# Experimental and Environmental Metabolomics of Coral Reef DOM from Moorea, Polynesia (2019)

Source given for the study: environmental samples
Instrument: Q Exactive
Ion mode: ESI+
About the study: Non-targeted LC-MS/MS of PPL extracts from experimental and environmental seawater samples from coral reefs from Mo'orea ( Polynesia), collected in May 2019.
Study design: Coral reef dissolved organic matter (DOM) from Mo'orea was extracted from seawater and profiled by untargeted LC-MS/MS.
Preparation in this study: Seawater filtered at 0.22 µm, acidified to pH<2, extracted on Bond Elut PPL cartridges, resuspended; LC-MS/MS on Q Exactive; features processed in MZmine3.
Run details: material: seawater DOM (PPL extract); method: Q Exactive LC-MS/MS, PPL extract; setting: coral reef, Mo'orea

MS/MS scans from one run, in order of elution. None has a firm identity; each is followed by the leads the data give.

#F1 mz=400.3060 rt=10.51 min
#1 89.0598	38
#2 121.0648	57 C8H9O+
#3 133.0860	21
#4 165.0911	39 C10H13O2+
#5 199.0730	17
#6 200.0764	8
#7 209.1171	10 C12H17O3+ (loss of C10H25NO2)
#8 233.1901	8
#9 271.1542	100 C14H23O5+ (loss of C8H19N)
#10 383.2795	9 C22H39O5+ (loss of NH3)
Annotation: Tentatively Triton X-45(n=4), CC(C)(C)CC(C)(C)c1ccc(OCCOCCOCCOCCO)cc1 or a related isomer (C22H38O5, [M+NH4]+).
Ranked candidates for C22H38O5 [M+NH4]+: Triton X-45(n=4), CC(C)(C)CC(C)(C)c1ccc(OCCOCCOCCOCCO)cc1 (0.35); not listed (0.65)

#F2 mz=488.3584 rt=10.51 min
#1 89.0598	100
#2 121.0649	64 C8H9O+
#3 133.0860	72
#4 165.0912	53 C10H13O2+
#5 177.1125	19
#6 209.1171	19 C12H17O3+
#7 233.1903	31 C16H25O+
#8 277.2166	43
#9 359.2068	73 C18H31O7+ (loss of C8H19N)
#10 471.3323	40 C26H47O7+ (loss of NH3)
Annotation: Tentatively CC(C)(C)CC(C)(C)c1ccc(OCCOCCOCCOCCOCCOCCO)cc1 (C26H46O7, [M+NH4]+). Likely class: Benzene and substituted derivatives.
Ranked candidates for C26H46O7 [M+NH4]+: CC(C)(C)CC(C)(C)c1ccc(OCCOCCOCCOCCOCCOCCO)cc1 (0.52); not listed (0.48)

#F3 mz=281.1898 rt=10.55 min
#1 107.0855	11 C8H11+ (loss of C12H14O)
#2 119.0855	11 C9H11+ (loss of C11H14O)
#3 147.1169	11 C11H15+ (loss of C9H10O)
#4 153.0910	57
#5 169.1012	11 C13H13+ (loss of C7H12O)
#6 197.1325	13 C15H17+ (loss of C5H8O)
#7 221.1326	39 C17H17+ (loss of C3H8O)
#8 225.1275	14 C16H17O+ (loss of C4H8)
#9 239.1431	17 C17H19O+ (loss of C3H6)
#10 281.1917	100 precursor
Annotation: Composition C20H25O+; not identified further.

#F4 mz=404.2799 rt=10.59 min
#1 81.0701	16 C6H9+
#2 93.0700	14 C7H9+
#3 95.0856	20 C7H11+
#4 107.0857	13 C8H11+
#5 109.1013	19 C8H13+
#6 129.0183	100 C5H5O4+
#7 185.0811	69 C9H13O4+
#8 259.1530	16
#9 295.1695	22
#10 299.2008	15 C20H27O2+ (loss of C4H11NO2)
Annotation: Likely formula C24H34O4 ([M+NH4]+, ion C24H38NO4+). This scan alone may not settle the call.

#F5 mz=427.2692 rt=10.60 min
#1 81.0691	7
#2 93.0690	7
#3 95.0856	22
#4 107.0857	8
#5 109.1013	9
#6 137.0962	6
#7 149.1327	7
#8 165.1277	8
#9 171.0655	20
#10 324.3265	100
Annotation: Composition C23H39O7+; not identified further. This scan alone may not settle the call. Much of the strong signal is not assigned to this ion.

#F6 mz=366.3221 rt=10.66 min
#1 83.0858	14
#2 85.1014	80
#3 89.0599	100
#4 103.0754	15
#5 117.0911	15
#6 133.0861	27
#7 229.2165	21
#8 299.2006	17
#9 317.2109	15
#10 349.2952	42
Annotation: Precursor loses NH3 to 349.2952. Fragments with one fitting formula: 117.0911 C6H13O2+, 103.0754 C5H11O2+, 89.0599 C4H9O2+, 85.1014 C6H13+, 83.0858 C6H11+.

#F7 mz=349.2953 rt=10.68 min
#1 81.0701	34 C6H9+
#2 85.1014	62 C6H13+
#3 89.0599	100
#4 95.0856	40 C7H11+
#5 107.0857	34 C8H11+
#6 109.1013	46 C8H13+
#7 119.0858	34 C9H11+
#8 121.1013	33 C9H13+
#9 299.2006	49
#10 317.2109	52
Annotation: Likely formula C19H40O5 ([M+H]+, ion C19H41O5+). Likely class: Organooxygen compounds. This scan alone may not settle the call.

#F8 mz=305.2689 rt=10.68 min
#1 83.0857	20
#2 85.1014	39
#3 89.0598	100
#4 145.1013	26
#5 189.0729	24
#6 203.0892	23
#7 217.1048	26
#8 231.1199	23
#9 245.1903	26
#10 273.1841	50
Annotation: Composition C17H37O4+; not identified further. This scan alone may not settle the call.

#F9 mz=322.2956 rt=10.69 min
#1 85.1014	45 C6H13+
#2 89.0599	86
#3 103.0755	14 C5H11O2+
#4 117.0911	22 C6H13O2+
#5 151.0966	19 C6H15O4+ (loss of C11H25N)
#6 229.2165	29 C14H29O2+ (loss of C3H11NO2)
#7 233.1539	28
#8 234.1573	100
#9 290.1835	16
#10 305.2692	23 C17H37O4+ (loss of NH3)
Annotation: Likely formula C17H36O4 ([M+NH4]+, ion C17H40NO4+). Likely class: Organooxygen compounds.

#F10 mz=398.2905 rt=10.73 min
#1 97.1013	15 C7H13+
#2 107.0856	20 C8H11+
#3 125.0962	32 C8H13O+
#4 135.0806	15 C9H11O+
#5 153.0912	13 C9H13O2+
#6 163.0755	42 C10H11O2+
#7 203.1279	50 C10H19O4+ (loss of C12H21NO)
#8 233.1539	51
#9 289.1802	81
#10 321.2065	100 C19H29O4+ (loss of C3H11NO)
Annotation: Best ion formula, uncertain: C22H40NO5+.

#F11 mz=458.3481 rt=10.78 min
#1 85.1014	27 C6H13+
#2 89.0598	90
#3 121.0649	85 C8H9O+
#4 133.0860	68
#5 165.0912	57 C10H13O2+
#6 209.1173	22 C12H17O3+
#7 247.2059	21 C17H27O+
#8 291.2321	22
#9 315.1806	100 C16H27O6+ (loss of C9H21N)
#10 441.3215	24 C25H45O6+ (loss of NH3)
Annotation: Tentatively CCCCCCCCCc1ccc(OCCOCCOCCOCCOCCO)cc1 or a related isomer (C25H44O6, [M+NH4]+). Likely class: Benzene and substituted derivatives.
Ranked candidates for C25H44O6 [M+NH4]+: CCCCCCC(C)(C)c1ccc(OCCOCCOCCOCCOCCO)cc1 (0.28); CCCCCCCCCc1ccc(OCCOCCOCCOCCOCCO)cc1 (0.14); not listed (0.58)

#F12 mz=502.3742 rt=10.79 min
#1 85.1014	21 C6H13+
#2 89.0599	100
#3 121.0650	54 C8H9O+
#4 133.0861	68
#5 165.0913	46 C10H13O2+
#6 177.1127	18
#7 247.2059	26 C17H27O+
#8 291.2322	42
#9 359.2069	53 C18H31O7+ (loss of C9H21N)
#10 485.3481	29 C27H49O7+ (loss of NH3)
Annotation: Tentatively CCCCCCCCCc1ccc(OCCOCCOCCOCCOCCOCCO)cc1 or a related isomer (C27H48O7, [M+NH4]+). Likely class: Benzene and substituted derivatives.
Ranked candidates for C27H48O7 [M+NH4]+: CCCCCCC(C)(C)c1ccc(OCCOCCOCCOCCOCCOCCO)cc1 (0.21); CCCCCCCCCc1ccc(OCCOCCOCCOCCOCCOCCO)cc1 (0.14); not listed (0.65)

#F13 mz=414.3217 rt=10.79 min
#1 85.1014	20 C6H13+
#2 89.0598	48
#3 93.0700	8 C7H9+
#4 121.0649	70 C8H9O+
#5 133.0860	25
#6 165.0912	45 C10H13O2+
#7 209.1173	12 C12H17O3+
#8 247.2059	7
#9 271.1543	100 C14H23O5+ (loss of C9H21N)
#10 397.2956	8 C23H41O5+ (loss of NH3)
Annotation: Likely formula C23H40O5 ([M+NH4]+, ion C23H44NO5+).
Ranked candidates for C23H40O5 [M+NH4]+: CCCCCCC(C)(C)c1ccc(OCCOCCOCCOCCO)cc1 (0.30); not listed (0.70)

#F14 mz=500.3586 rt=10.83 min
#1 81.0701	17 C6H9+
#2 93.0699	14 C7H9+
#3 95.0856	20 C7H11+
#4 107.0856	20 C8H11+
#5 109.1013	19 C8H13+
#6 117.0548	16 C5H9O3+
#7 119.0856	14 C9H11+
#8 121.1013	16 C9H13+
#9 133.1014	16
#10 500.3601	100 precursor
Annotation: Likely formula C27H46O7 ([M+NH4]+, ion C27H50NO7+).

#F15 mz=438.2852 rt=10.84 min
#1 109.0649	36 C7H9O+
#2 157.1014	23 C12H13+
#3 195.1170	28 C15H15+
#4 241.1226	23
#5 251.1797	33
#6 253.1590	40
#7 269.1901	33
#8 279.1747	36
#9 297.1852	100
#10 311.2008	30 C21H27O2+ (loss of C3H13NO4)
Annotation: Likely formula C24H36O6 ([M+NH4]+, ion C24H40NO6+). Likely class: Prenol lipids.

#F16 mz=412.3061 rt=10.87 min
#1 95.0856	42 C7H11+
#2 109.1014	45 C8H13+
#3 133.1014	40
#4 159.1172	51 C12H15+
#5 173.1327	39 C13H17+
#6 201.1279	39 C14H17O+
#7 243.2110	70
#8 261.1483	42
#9 335.2222	41 C20H31O4+ (loss of C3H11NO)
#10 412.3119	100
Annotation: Composition C23H42NO5+; not identified further.

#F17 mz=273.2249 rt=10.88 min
#1 77.0058	8 C2H5OS+ (loss of C14H28)
#2 81.0701	4 C6H9+ (loss of C10H24OS)
#3 83.0857	12 C6H11+ (loss of C10H22OS)
#4 87.0264	4 C4H7S+ (loss of C12H26O)
#5 91.0213	4 C3H7OS+ (loss of C13H26)
#6 95.0856	4 C7H11+ (loss of C9H22OS)
#7 97.1013	11 C7H13+ (loss of C9H20OS)
#8 111.1170	5 C8H15+ (loss of C8H18OS)
#9 199.1483	8
#10 273.2249	100 precursor
Annotation: Likely formula C16H32OS ([M+H]+, ion C16H33OS+).

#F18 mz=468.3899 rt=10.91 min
#1 81.0701	4
#2 89.0599	100
#3 95.0856	4 C7H11+
#4 109.1013	4
#5 133.0861	64
#6 143.0707	4 C7H11O3+
#7 177.1124	20
#8 195.1227	5 C8H19O5+
#9 239.1490	4 C10H23O6+
#10 283.1755	59 C12H27O7+ (loss of C12H27N)
Annotation: Likely formula C24H50O7 ([M+NH4]+, ion C24H54NO7+). Likely class: Organooxygen compounds.
Ranked candidates for C24H50O7 [M+NH4]+: Hexaethylene glycol monododecyl ether, CCCCCCCCCCCCOCCOCCOCCOCCOCCOCCO (0.38); CCCCCCCCCCC(C)OCCOCCOCCOCCOCCOCCO (in silico) (0.05); not listed (0.57)

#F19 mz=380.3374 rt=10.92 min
#1 85.1014	11 C6H13+
#2 89.0598	78
#3 117.0911	12 C6H13O2+
#4 133.0861	41
#5 151.0967	8 C6H15O4+
#6 177.1123	8
#7 195.1229	100 C8H19O5+ (loss of C12H27N)
#8 229.2165	13
#9 363.3111	16 C20H43O5+ (loss of NH3)
#10 380.3326	17
Annotation: [M+NH4]+ of C20H42O5; probably 3,6,9,12-Tetraoxatetracosan-1-ol, CCCCCCCCCCCCOCCOCCOCCOCCO or a near isomer. Likely class: Organooxygen compounds.
Ranked candidates for C20H42O5 [M+NH4]+: 3,6,9,12-Tetraoxatetracosan-1-ol, CCCCCCCCCCCCOCCOCCOCCOCCO (0.80); 2-[2-[2-[2-(3-methylundecoxy)ethoxy]ethoxy]ethoxy]ethanol, CCCCCCCCC(C)CCOCCOCCOCCOCCO (0.06); not listed (0.14)

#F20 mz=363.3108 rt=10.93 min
#1 81.0701	28 C6H9+
#2 85.1014	32 C6H13+
#3 89.0599	100
#4 95.0857	29 C7H11+
#5 107.0857	28 C8H11+
#6 109.1013	31 C8H13+
#7 117.0910	33 C6H13O2+
#8 119.0855	26 C9H11+
#9 133.0861	39
#10 195.1231	55 C8H19O5+ (loss of C12H24)
Annotation: [M+H]+ of C20H42O5; probably 3,6,9,12-Tetraoxatetracosan-1-ol, CCCCCCCCCCCCOCCOCCOCCOCCO or a near isomer. Likely class: Organooxygen compounds.
Ranked candidates for C20H42O5 [M+H]+: 3,6,9,12-Tetraoxatetracosan-1-ol, CCCCCCCCCCCCOCCOCCOCCOCCO (0.15); not listed (0.85)

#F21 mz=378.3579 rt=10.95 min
#1 85.1014	53 C6H13+
#2 89.0598	100
#3 97.0650	34 C6H9O+
#4 129.0183	90
#5 133.0861	38
#6 151.0967	72 C6H15O4+
#7 185.0810	51
#8 195.1232	25
#9 333.2250	87
#10 333.3000	25 C19H41O4+ (loss of C2H7N)
Annotation: Tentatively 2-[2-(2-pentadecoxyethoxy)ethoxy]ethanol, CCCCCCCCCCCCCCCOCCOCCOCCO or a related isomer (C21H44O4, [M+NH4]+).
Ranked candidates for C21H44O4 [M+NH4]+: 2-[2-(2-pentadecoxyethoxy)ethoxy]ethanol, CCCCCCCCCCCCCCCOCCOCCOCCO (0.22); not listed (0.78)

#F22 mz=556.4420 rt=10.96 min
#1 85.1014	15 C6H13+
#2 89.0599	100 C4H9O2+
#3 111.1170	5 C8H15+
#4 117.0909	8 C6H13O2+
#5 131.0706	5 C6H11O3+
#6 133.0861	61
#7 177.1123	18 C8H17O4+
#8 257.2481	7 C16H33O2+
#9 371.2278	8 C16H35O9+ (loss of C12H27N)
#10 539.4155	7 C28H59O9+ (loss of NH3)
Annotation: Tentatively Octaethylene glycol monododecyl ether, CCCCCCCCCCCCOCCOCCOCCOCCOCCOCCOCCOCCO or a related isomer (C28H58O9, [M+NH4]+). Likely class: Organooxygen compounds.
Ranked candidates for C28H58O9 [M+NH4]+: Octaethylene glycol monododecyl ether, CCCCCCCCCCCCOCCOCCOCCOCCOCCOCCOCCOCCO (0.56); not listed (0.44)

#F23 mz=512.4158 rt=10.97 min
#1 85.1014	14 C6H13+
#2 89.0599	100 C4H9O2+
#3 97.1013	4 C7H13+
#4 117.0911	6 C6H13O2+
#5 133.0861	58
#6 177.1124	16 C8H17O4+
#7 257.2480	7 C16H33O2+
#8 301.2740	4
#9 327.2017	10 C14H31O8+ (loss of C12H27N)
#10 495.3899	14 C26H55O8+ (loss of NH3)
Annotation: [M+NH4]+ of C26H54O8; probably Dodecylheptaglycol, CCCCCCCCCCCCOCCOCCOCCOCCOCCOCCOCCO or a near isomer. Likely class: Organooxygen compounds.
Ranked candidates for C26H54O8 [M+NH4]+: Dodecylheptaglycol, CCCCCCCCCCCCOCCOCCOCCOCCOCCOCCOCCO (0.70); not listed (0.30)

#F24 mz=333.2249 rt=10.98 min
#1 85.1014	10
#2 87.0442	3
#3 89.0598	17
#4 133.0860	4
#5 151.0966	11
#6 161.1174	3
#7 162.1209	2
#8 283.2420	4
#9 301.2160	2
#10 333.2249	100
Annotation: Fragments with one fitting formula: 151.0966 C6H15O4+, 89.0598 C4H9O2+, 87.0442 C4H7O2+, 85.1014 C6H13+.

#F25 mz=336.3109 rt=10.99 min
#1 85.1013	19 C6H13+
#2 89.0598	100
#3 97.1013	3
#4 107.0703	6 C4H11O3+
#5 133.0860	30
#6 151.0966	71 C6H15O4+ (loss of C12H27N)
#7 257.2477	3
#8 319.2845	25 C18H39O4+ (loss of NH3)
Annotation: [M+NH4]+ of C18H38O4; probably Triethylene Glycol Monododecyl Ether, CCCCCCCCCCCCOCCOCCOCCO or a near isomer. Likely class: Organooxygen compounds.
Ranked candidates for C18H38O4 [M+NH4]+: Triethylene Glycol Monododecyl Ether, CCCCCCCCCCCCOCCOCCOCCO (0.72); 2-[2-[2-(10-methylundecoxy)ethoxy]ethoxy]ethanol, CC(C)CCCCCCCCCOCCOCCOCCO (0.06); 2-[2-[2-(3-methylundecoxy)ethoxy]ethoxy]ethanol, CCCCCCCCC(C)CCOCCOCCOCCO (0.05); 2-[2-[2-(9-methylundecoxy)ethoxy]ethoxy]ethanol, CCC(C)CCCCCCCCOCCOCCOCCO (0.04); 2-[2-[2-(5-methylundecoxy)ethoxy]ethoxy]ethanol, CCCCCCC(C)CCCCOCCOCCOCCO (0.03); not listed (0.10)

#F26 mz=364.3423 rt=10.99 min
#1 85.1014	21 C6H13+
#2 89.0599	100
#3 90.0632	18
#4 133.0860	31
#5 134.0895	9
#6 151.0968	45 C6H15O4+
#7 195.1228	10
#8 315.1952	8
#9 319.2852	23 C18H39O4+ (loss of C2H7N)
#10 323.2413	42
Annotation: Tentatively 2-[2-(2-tetradecoxyethoxy)ethoxy]ethanol, CCCCCCCCCCCCCCOCCOCCOCCO or a related isomer (C20H42O4, [M+NH4]+). Likely class: Organooxygen compounds.
Ranked candidates for C20H42O4 [M+NH4]+: 2-[2-(2-tetradecoxyethoxy)ethoxy]ethanol, CCCCCCCCCCCCCCOCCOCCOCCO (0.22); not listed (0.78)

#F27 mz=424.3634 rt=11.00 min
#1 85.1014	17 C6H13+
#2 89.0598	100
#3 97.1014	4
#4 133.0860	54
#5 151.0969	5 C6H15O4+
#6 177.1123	10
#7 195.1231	3
#8 239.1492	22 C10H23O6+ (loss of C12H27N)
#9 257.2478	5
#10 407.3372	26 C22H47O6+ (loss of NH3)
Annotation: [M+NH4]+ of C22H46O6; probably Laureth-5, CCCCCCCCCCCCOCCOCCOCCOCCOCCO or a near isomer. Likely class: Organooxygen compounds.
Ranked candidates for C22H46O6 [M+NH4]+: Laureth-5, CCCCCCCCCCCCOCCOCCOCCOCCOCCO (0.82); not listed (0.18)

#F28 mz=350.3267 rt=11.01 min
#1 85.1013	37 C6H13+
#2 89.0598	80
#3 107.0704	5 C4H11O3+
#4 133.0860	24
#5 151.0966	100 C6H15O4+ (loss of C13H29N)
#6 309.2249	5
#7 333.3002	24 C19H41O4+ (loss of NH3)
Annotation: Tentatively 2-[2-(2-tridecoxyethoxy)ethoxy]ethanol, CCCCCCCCCCCCCOCCOCCOCCO or a related isomer (C19H40O4, [M+NH4]+). Likely class: Organooxygen compounds.
Ranked candidates for C19H40O4 [M+NH4]+: 2-[2-(2-tridecoxyethoxy)ethoxy]ethanol, CCCCCCCCCCCCCOCCOCCOCCO (0.57); not listed (0.43)

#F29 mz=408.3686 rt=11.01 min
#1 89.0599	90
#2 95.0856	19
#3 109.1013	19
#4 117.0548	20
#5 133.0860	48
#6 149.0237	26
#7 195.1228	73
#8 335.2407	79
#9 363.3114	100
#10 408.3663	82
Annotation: Precursor loses C2H7N to 363.3114. Fragments with one fitting formula: 117.0548 C5H9O3+, 109.1013 C8H13+, 95.0856 C7H11+, 89.0599 C4H9O2+.

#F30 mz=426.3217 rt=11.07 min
#1 81.0702	17 C6H9+
#2 107.0857	25 C8H11+
#3 109.1014	17 C8H13+
#4 125.0963	31 C8H13O+
#5 135.0808	18 C9H11O+
#6 191.1069	25 C12H15O2+
#7 203.1275	43 C10H19O4+
#8 261.1852	21
#9 317.2115	75
#10 349.2386	100 C21H33O4+ (loss of C3H11NO)
Annotation: Likely formula C24H40O5 ([M+NH4]+, ion C24H44NO5+).

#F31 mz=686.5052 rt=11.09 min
#1 83.0494	5 C5H7O+
#2 89.0598	13 C4H9O2+
#3 133.0860	8
#4 181.0262	11
#5 255.2322	100 C16H31O2+
#6 313.1202	7
#7 369.1831	9
#8 557.2070	3
#9 613.2700	4
#10 669.3327	9
Annotation: Likely formula C34H68O12 ([M+NH4]+, ion C34H72NO12+). Likely class: Fatty Acyls.
Ranked candidates for C34H68O12 [M+NH4]+: CCCCCCCCCCCCCC(=O)OCCOCCOCCOCCOCCOCCOCCOCCOCCOCCO (0.47); not listed (0.53)

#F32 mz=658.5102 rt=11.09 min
#1 87.0443	7 C4H7O2+
#2 89.0599	100 C4H9O2+
#3 131.0704	3
#4 133.0861	71
#5 177.1125	18 C8H17O4+
#6 221.1375	4
#7 283.1755	3
#8 415.2549	2
#9 459.2806	19 C20H43O11+ (loss of C13H29N)
Annotation: Likely formula C33H68O11 ([M+NH4]+, ion C33H72NO11+). Likely class: Organooxygen compounds.
Ranked candidates for C33H68O11 [M+NH4]+: C13-Alcohol-10-ethoxylate, CCCCCCCCCCCCCOCCOCCOCCOCCOCCOCCOCCOCCOCCOCCO (0.23); CCCCCCCCCCCC(C)OCCOCCOCCOCCOCCOCCOCCOCCOCCOCCO (0.20); CC(C)CCCCCCCCCCOCCOCCOCCOCCOCCOCCOCCOCCOCCOCCO (0.05); not listed (0.52)

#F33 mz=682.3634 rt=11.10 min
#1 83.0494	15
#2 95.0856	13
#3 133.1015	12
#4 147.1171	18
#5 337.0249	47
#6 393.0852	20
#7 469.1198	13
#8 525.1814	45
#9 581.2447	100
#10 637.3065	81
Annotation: Precursor loses C2H7N to 637.3065. Fragments with one fitting formula: 147.1171 C11H15+, 95.0856 C7H11+, 83.0494 C5H7O+.

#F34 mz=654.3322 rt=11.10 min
#1 83.0494	7 C5H7O+
#2 119.0861	5 C9H11+
#3 147.1167	11 C11H15+
#4 159.0813	5 C11H11O+
#5 337.0239	36 C11H15O8P2+
#6 393.0865	19 C15H23O8P2+
#7 469.1170	12 C21H27O8P2+ (loss of C12H27N)
#8 525.1807	39 C25H35O8P2+ (loss of C8H19N)
#9 581.2435	100 C29H43O8P2+ (loss of C4H11N)
#10 637.3062	75 C33H51O8P2+ (loss of NH3)
Annotation: Tentatively CC(C)(C)c1ccc(OP2(=O)OCC3(CO2)COP(=O)(Oc2ccc(C(C)(C)C)cc2C(C)(C)C)OC3)c(C(C)(C)C)c1 (C33H50O8P2, [M+NH4]+). Likely class: Organic phosphoric acids and derivatives.
Ranked candidates for C33H50O8P2 [M+NH4]+: CC(C)(C)c1ccc(OP2(=O)OCC3(CO2)COP(=O)(Oc2ccc(C(C)(C)C)cc2C(C)(C)C)OC3)c(C(C)(C)C)c1 (0.64); not listed (0.36)
